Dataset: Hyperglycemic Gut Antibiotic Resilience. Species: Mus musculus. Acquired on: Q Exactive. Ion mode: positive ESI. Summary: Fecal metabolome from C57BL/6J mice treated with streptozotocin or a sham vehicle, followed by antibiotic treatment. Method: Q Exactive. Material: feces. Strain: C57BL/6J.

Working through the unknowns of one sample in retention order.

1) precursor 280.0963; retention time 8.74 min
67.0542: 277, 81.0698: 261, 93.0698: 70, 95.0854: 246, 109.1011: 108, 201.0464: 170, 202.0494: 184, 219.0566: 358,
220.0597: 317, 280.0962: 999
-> Neutral losses: C6H6 to 202.0494. By mass alone: 109.1011 C8H13+, 95.0854 C7H11+, 93.0698 C7H9+, 81.0698 C6H9+, 67.0542 C5H7+. No confident formula. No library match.

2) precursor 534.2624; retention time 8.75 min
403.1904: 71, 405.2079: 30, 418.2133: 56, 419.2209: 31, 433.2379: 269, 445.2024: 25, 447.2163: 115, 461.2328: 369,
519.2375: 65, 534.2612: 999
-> Tentative formulas, best first: C28H41NO7P+, score 0.30. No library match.

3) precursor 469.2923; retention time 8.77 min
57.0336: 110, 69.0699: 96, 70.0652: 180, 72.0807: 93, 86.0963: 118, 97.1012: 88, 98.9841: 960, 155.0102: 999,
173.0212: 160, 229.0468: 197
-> By mass alone: 97.1012 C7H13+, 86.0963 C5H12N+, 72.0807 C4H10N+, 70.0652 C4H8N+, 69.0699 C5H9+, 57.0336 C3H5O+. Possible markers: 70.0652 (proline immonium). No confident formula. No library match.

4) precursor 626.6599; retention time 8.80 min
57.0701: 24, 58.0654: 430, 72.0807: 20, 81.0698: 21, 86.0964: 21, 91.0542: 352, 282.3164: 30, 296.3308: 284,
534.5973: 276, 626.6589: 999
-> Tentatively benzyl-methyl-dioctadecylazanium, CCCCCCCCCCCCCCCCCC[N+](C)(CCCCCCCCCCCCCCCCCC)Cc1ccccc1 or a related isomer (C44H84N, [M]+). Likely class: Benzene and substituted derivatives. Estimated probability 0.66.
Peak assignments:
57.0701 = C4H9+
58.0654 = C3H8N+
72.0807 = C4H10N+
81.0698 = C6H9+
86.0964 = C5H12N+
91.0542 = C7H7+
282.3164 = C19H40N+
296.3308 = C20H42N+
534.5973 = C37H76N+ (C7H8 lost)
626.6589 = C44H84N+ precursor
Structure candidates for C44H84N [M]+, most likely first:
benzyl-methyl-dioctadecylazanium, CCCCCCCCCCCCCCCCCC[N+](C)(CCCCCCCCCCCCCCCCCC)Cc1ccccc1 (0.66)
none of these (0.34)

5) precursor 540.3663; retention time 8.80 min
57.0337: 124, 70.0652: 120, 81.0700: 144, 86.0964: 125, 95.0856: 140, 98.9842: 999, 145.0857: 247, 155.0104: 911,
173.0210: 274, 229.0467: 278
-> Ion formula probably C26H55NO8P+. This ion alone may not settle the call. Estimated probability 0.58.
Peak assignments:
57.0337 = C3H5O+
70.0652 = C4H8N+
81.0700 = C6H9+
86.0964 = C5H12N+
95.0856 = C7H11+
98.9842 = H4O4P+
145.0857 = C7H13O3+
155.0104 = C3H8O5P+
173.0210 = C3H10O6P+
229.0467 = C6H14O7P+

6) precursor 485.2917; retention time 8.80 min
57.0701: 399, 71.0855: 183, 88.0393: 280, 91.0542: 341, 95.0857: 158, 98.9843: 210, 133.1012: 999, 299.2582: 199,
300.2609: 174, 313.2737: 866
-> Tentatively CCCc1ccc(C2OC(C(O)CO)C3OC(c4ccc(CCC)cc4)OC(CCC)C3O2)cc1 (C29H40O6, [M+H]+). This scan alone may not settle the call. Estimated probability 0.63.
Peak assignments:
57.0701 = C4H9+
71.0855 = C5H11+
91.0542 = C7H7+
95.0857 = C7H11+
133.1012 = C10H13+
299.2582 = C18H35O3+
Structure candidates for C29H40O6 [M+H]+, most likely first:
CCCc1ccc(C2OC(C(O)CO)C3OC(c4ccc(CCC)cc4)OC(CCC)C3O2)cc1 (0.63)
none of these (0.37)

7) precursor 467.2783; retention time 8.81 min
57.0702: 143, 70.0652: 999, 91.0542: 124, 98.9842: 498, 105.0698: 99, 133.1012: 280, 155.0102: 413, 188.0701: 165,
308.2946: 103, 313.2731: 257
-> By mass alone: 133.1012 C10H13+, 105.0698 C8H9+, 91.0542 C7H7+, 70.0652 C4H8N+, 57.0702 C4H9+. Possible markers: 70.0652 (proline immonium). No confident formula. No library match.

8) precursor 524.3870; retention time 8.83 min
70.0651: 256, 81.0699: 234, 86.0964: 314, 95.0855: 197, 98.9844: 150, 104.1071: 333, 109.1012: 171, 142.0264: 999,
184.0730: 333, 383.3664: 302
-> Ion formula probably C30H55NO4P+. Likely class: Steroids and steroid derivatives. This scan alone may not settle the call. Estimated probability 0.80.
Peak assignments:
70.0651 = C4H8N+
81.0699 = C6H9+
86.0964 = C5H12N+
95.0855 = C7H11+
98.9844 = H4O4P+
104.1071 = C5H14NO+
109.1012 = C8H13+
142.0264 = C2H9NO4P+
184.0730 = C5H15NO4P+
383.3664 = C28H47+

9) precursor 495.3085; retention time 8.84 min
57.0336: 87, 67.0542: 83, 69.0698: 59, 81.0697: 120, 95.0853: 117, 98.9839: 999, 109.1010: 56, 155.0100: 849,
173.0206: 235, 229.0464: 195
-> Ion C24H48O8P+, likely [M+H]+ of C24H47O8P; structure open. Likely class: Glycerophospholipids. Estimated probability 0.99.
Peak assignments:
57.0336 = C3H5O+
67.0542 = C5H7+
69.0698 = C5H9+
81.0697 = C6H9+
95.0853 = C7H11+
98.9839 = H4O4P+
109.1010 = C8H13+
155.0100 = C3H8O5P+
173.0206 = C3H10O6P+
229.0464 = C6H14O7P+

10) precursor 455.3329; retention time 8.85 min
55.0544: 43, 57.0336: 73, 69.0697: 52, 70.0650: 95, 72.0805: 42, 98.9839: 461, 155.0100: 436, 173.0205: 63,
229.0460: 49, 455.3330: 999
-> By mass alone: 72.0805 C4H10N+, 70.0650 C4H8N+, 69.0697 C5H9+, 57.0336 C3H5O+, 55.0544 C4H7+. Possible markers: 70.0650 (proline immonium). No confident formula. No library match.

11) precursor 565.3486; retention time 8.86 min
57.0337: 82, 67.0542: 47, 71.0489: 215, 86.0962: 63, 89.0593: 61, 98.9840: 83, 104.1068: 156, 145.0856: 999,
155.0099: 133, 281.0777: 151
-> Ion formula probably C28H54O9P+.
Peak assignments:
57.0337 = C3H5O+
67.0542 = C5H7+
71.0489 = C4H7O+
89.0593 = C4H9O2+
98.9840 = H4O4P+
145.0856 = C7H13O3+
155.0099 = C3H8O5P+
281.0777 = C10H18O7P+

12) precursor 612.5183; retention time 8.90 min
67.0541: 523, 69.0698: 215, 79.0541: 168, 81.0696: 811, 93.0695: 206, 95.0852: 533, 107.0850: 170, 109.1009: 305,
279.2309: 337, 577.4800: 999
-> Ion formula probably C36H70NO6+.
Peak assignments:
67.0541 = C5H7+
69.0698 = C5H9+
79.0541 = C6H7+
81.0696 = C6H9+
93.0695 = C7H9+
95.0852 = C7H11+
107.0850 = C8H11+
109.1009 = C8H13+
279.2309 = C18H31O2+
577.4800 = C36H65O5+ (H2O + NH3 lost)

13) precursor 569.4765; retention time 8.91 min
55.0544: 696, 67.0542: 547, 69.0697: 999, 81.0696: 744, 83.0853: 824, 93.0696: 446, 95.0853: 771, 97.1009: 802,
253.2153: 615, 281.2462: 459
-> Ion formula probably C34H65O6+. Estimated probability 0.85.
Peak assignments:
55.0544 = C4H7+
67.0542 = C5H7+
69.0697 = C5H9+
81.0696 = C6H9+
83.0853 = C6H11+
93.0696 = C7H9+
95.0853 = C7H11+
97.1009 = C7H13+
253.2153 = C16H29O2+
281.2462 = C18H33O2+

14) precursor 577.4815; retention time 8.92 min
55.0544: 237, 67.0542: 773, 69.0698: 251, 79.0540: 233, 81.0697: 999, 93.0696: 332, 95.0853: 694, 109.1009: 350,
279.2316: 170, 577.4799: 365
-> Ion formula probably C36H65O5+. This scan alone may not settle the call. Estimated probability 0.88.
Peak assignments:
55.0544 = C4H7+
67.0542 = C5H7+
69.0698 = C5H9+
79.0540 = C6H7+
81.0697 = C6H9+
93.0696 = C7H9+
95.0853 = C7H11+
109.1009 = C8H13+
279.2316 = C18H31O2+
577.4799 = C36H65O5+ precursor

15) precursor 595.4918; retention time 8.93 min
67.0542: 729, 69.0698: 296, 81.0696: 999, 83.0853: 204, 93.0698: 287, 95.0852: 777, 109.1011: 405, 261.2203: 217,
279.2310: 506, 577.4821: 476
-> Neutral losses: H2O to 577.4821. By mass alone: 109.1011 C8H13+, 95.0852 C7H11+, 93.0698 C7H9+, 83.0853 C6H11+, 81.0696 C6H9+, 69.0698 C5H9+, 67.0542 C5H7+. No confident formula. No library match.

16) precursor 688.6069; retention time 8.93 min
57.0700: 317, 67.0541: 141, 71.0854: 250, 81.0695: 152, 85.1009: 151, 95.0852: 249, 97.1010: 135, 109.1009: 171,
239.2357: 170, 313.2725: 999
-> Ion C40H82NO7+, likely [M+NH4]+ of C40H78O7; structure open. Likely class: Glycerolipids. Estimated probability 0.89.
Peak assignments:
57.0700 = C4H9+
67.0541 = C5H7+
71.0854 = C5H11+
81.0695 = C6H9+
85.1009 = C6H13+
95.0852 = C7H11+
97.1010 = C7H13+
109.1009 = C8H13+
313.2725 = C19H37O3+
Structure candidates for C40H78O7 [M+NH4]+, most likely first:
CCCCCCCCCCCCCCCCCC(=O)OCC(O)COCC(O)COC(=O)CCCCCCCCCCCCCCC (in silico) (0.06)
CCCCCCCCCCCCCCCCCC(=O)OCC(COC(=O)CCCCCCCCCCCCCCC)OCC(O)CO (0.04)
CCCCCCCCCCCCCCCCCC(=O)OCC(CO)OC(CO)COC(=O)CCCCCCCCCCCCCCC (0.04)
none of these (0.86)

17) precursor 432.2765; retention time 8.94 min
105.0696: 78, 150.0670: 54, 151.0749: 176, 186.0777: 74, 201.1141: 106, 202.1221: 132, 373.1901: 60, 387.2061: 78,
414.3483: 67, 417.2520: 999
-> By mass alone: 105.0696 C8H9+. No confident formula. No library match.

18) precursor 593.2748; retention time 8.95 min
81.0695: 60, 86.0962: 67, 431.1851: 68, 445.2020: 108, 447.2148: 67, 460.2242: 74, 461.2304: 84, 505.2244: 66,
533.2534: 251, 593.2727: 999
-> Ion formula probably C35H37N4O5+. This scan alone may not settle the call. Estimated probability 0.77.
Peak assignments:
81.0695 = C6H9+
86.0962 = C5H12N+
460.2242 = C27H30N3O4+
505.2244 = C31H29N4O3+ (C4H8O2 lost)
533.2534 = C33H33N4O3+ (C2H4O2 lost)
593.2727 = C35H37N4O5+ precursor

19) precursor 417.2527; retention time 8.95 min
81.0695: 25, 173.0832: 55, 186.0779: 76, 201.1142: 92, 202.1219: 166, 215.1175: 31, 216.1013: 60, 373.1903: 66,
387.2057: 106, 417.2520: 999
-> By mass alone: 81.0695 C6H9+. No confident formula. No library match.

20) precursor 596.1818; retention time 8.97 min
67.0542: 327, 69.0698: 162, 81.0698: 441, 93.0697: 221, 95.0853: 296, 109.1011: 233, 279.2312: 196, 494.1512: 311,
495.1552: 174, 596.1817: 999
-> By mass alone: 109.1011 C8H13+, 95.0853 C7H11+, 93.0697 C7H9+, 81.0698 C6H9+, 69.0698 C5H9+, 67.0542 C5H7+. Tentative formulas, best first: C23H34NO17+, score 0.45; C21H35NNaO17+, score 0.11. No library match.

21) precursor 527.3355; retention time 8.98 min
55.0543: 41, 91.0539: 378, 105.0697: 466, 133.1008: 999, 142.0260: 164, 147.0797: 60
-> Ion formula probably C32H47O6+. Estimated probability 0.78.
Peak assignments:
55.0543 = C4H7+
91.0539 = C7H7+
105.0697 = C8H9+
133.1008 = C10H13+
142.0260 = C6H6O4+•
147.0797 = C10H11O+

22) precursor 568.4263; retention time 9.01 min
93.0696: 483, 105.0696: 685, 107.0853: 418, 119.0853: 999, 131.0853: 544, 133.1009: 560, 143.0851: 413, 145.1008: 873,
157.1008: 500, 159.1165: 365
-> By mass alone: 159.1165 C12H15+, 157.1008 C12H13+, 145.1008 C11H13+, 143.0851 C11H11+, 133.1009 C10H13+, 131.0853 C10H11+, 119.0853 C9H11+, 107.0853 C8H11+, 105.0696 C8H9+, 93.0696 C7H9+. Tentative formulas, best first: C38H54N3O+, score 0.26. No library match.

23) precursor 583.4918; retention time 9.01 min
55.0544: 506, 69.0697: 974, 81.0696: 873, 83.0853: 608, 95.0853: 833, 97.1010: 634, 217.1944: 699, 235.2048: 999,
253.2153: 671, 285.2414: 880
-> By mass alone: 97.1010 C7H13+, 95.0853 C7H11+, 83.0853 C6H11+, 81.0696 C6H9+, 69.0697 C5H9+, 55.0544 C4H7+. Tentative formulas, best first: C35H67O6+, score 0.42. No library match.

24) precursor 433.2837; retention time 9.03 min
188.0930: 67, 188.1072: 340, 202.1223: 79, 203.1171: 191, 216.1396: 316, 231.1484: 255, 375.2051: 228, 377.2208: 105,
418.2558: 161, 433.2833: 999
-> [M+H]+ of C28H36N2O2, probably CCOc1ccc2c(c1)C(C)=CC(C)(C)N2c1cc(OCC)cc2c1NC(C)(C)C=C2C. Likely class: Quinolines and derivatives. Estimated probability 0.79.
Peak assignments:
188.1072 = C12H14NO+
202.1223 = C13H16NO+
203.1171 = C12H15N2O+
231.1484 = C14H19N2O+
375.2051 = C24H27N2O2+ (C4H10 lost)
377.2208 = C24H29N2O2+ (C4H8 lost)
433.2833 = C28H37N2O2+ precursor
Structure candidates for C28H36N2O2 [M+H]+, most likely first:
CCOc1ccc2c(c1)C(C)=CC(C)(C)N2c1cc(OCC)cc2c1NC(C)(C)C=C2C (0.79)
none of these (0.21)

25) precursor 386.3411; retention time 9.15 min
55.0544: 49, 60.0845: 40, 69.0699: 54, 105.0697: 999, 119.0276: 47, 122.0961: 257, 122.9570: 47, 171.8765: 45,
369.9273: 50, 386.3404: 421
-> Tentatively the lipid FA 18:1 amide of phenethylamine (C26H43NO, [M+H]+). Estimated probability 0.51.
Peak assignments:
55.0544 = C4H7+
69.0699 = C5H9+
105.0697 = C8H9+
122.0961 = C8H12N+
386.3404 = C26H44NO+ precursor

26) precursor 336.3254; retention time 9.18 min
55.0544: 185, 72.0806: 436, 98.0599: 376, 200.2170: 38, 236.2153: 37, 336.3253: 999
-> Ion C22H42NO+, likely [M+H]+ of C22H41NO; structure open. Likely class: Pyrrolidines. Estimated probability 0.96.
Peak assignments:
55.0544 = C4H7+
72.0806 = C4H10N+
98.0599 = C5H8NO+
336.3253 = C22H42NO+ precursor

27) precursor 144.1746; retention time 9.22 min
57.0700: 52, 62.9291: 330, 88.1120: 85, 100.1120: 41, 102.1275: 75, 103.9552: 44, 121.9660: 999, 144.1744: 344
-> Ion formula probably C9H22N+. Some main peaks are unassigned, so the spectrum may be mixed.

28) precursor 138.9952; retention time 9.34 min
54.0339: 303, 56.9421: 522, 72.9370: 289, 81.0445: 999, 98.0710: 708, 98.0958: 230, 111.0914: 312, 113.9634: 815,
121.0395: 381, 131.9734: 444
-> Likely inorganic or metal-containing ion. This scan alone may not settle the call. Estimated probability 0.78.

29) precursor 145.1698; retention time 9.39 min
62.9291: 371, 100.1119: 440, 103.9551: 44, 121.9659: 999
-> Ion C8H21N2+, likely [M+H]+ of C8H20N2; structure open. Some main peaks are unassigned, so the spectrum may be mixed.

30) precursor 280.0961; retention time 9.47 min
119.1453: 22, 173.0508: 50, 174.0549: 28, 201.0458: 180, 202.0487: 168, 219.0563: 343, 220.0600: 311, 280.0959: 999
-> Reads as calcium adduct ion (CaC11H18N3O3+). Estimated probability 0.67.

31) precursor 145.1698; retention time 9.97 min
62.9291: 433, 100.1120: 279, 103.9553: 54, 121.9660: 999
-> Ion C8H21N2+, likely [M+H]+ of C8H20N2; structure open. Some main peaks are unassigned, so the spectrum may be mixed.
